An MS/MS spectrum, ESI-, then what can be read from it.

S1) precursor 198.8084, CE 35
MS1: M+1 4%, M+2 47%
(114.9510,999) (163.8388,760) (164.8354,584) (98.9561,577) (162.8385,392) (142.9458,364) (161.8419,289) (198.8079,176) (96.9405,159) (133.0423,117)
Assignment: Likely inorganic or metal-containing ion. tR 76 s.

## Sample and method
Source: Homo sapiens
MS platform: Thermo Orbitrap Fusion Lumos Tribrid
Preparation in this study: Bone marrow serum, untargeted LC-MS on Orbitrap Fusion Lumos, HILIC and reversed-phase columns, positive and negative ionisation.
Sample metadata: clinical group: leukemia, short-term responder to CD19 CAR T therapy; time: day 28 after CAR T infusion; material: bone marrow serum; method: reversed-phase negative; treatment: CD19 CAR T cell therapy
Project: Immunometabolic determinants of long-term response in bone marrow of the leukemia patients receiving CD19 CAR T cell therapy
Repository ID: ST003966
